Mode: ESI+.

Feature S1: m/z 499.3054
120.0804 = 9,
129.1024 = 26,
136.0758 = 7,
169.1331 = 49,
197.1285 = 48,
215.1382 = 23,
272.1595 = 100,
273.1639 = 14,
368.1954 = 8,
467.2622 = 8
Fragments with one fitting formula: 136.0758 C8H10NO+, 120.0804 C8H10N+. Retention time: 237 s.

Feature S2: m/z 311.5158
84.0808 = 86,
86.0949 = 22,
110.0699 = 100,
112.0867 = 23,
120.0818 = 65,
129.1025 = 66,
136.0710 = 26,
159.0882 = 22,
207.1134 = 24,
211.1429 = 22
Fragments with one fitting formula: 86.0949 C5H12N+, 84.0808 C5H10N+. Possible markers: 86.0949 (leucine or isoleucine immonium), 84.0808 (lysine or pipecolate immonium). Retention time: 238 s.

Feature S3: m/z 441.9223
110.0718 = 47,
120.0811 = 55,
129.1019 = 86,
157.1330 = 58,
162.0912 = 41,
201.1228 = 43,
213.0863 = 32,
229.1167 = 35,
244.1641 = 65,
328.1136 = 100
Fragments with one fitting formula: 120.0811 C8H10N+. Possible markers: 120.0811 (phenylalanine immonium). Retention time: 239 s.

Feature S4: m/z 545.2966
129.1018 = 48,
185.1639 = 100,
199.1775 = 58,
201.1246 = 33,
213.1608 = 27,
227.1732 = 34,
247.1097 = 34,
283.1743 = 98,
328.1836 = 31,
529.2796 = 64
Unknown. Retention time: 240 s.

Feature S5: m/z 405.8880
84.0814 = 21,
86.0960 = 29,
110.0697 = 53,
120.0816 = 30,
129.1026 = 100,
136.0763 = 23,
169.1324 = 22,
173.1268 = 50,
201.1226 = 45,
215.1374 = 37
Fragments with one fitting formula: 136.0763 C8H10NO+, 86.0960 C5H12N+, 84.0814 C5H10N+. Possible markers: 136.0763 (tyrosine immonium), 86.0960 (leucine or isoleucine immonium), 84.0814 (lysine or pipecolate immonium). Retention time: 240 s.

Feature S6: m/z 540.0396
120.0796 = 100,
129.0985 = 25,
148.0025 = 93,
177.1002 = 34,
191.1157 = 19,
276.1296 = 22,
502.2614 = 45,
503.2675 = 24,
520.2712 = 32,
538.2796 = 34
No annotation. Retention time: 256 s.

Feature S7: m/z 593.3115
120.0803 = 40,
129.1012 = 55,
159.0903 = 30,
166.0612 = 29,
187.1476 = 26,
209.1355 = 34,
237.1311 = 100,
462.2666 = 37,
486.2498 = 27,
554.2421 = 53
Fragments with one fitting formula: 120.0803 C8H10N+. Possible markers: 120.0803 (phenylalanine immonium). Retention time: 257 s.

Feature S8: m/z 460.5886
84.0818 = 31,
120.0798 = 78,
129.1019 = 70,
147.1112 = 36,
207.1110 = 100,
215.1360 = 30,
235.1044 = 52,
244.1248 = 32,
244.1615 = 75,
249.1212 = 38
Fragments with one fitting formula: 147.1112 C6H15N2O2+, 120.0798 C8H10N+. Possible markers: 120.0798 (phenylalanine immonium). Retention time: 261 s.

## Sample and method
Species: Mus musculus
Mass spectrometer: maXis
Material: duodenum
Method: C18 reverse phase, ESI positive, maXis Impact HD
Extract: methanol-water (7:3)
Health: healthy
Treatment: gavage of Tyrosocholic acid
Background: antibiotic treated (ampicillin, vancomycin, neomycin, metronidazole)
Dataset: Antibiotic Mice All Tissue
Tags: Antibiotics, Bile Acids, Mice tissue
Accession: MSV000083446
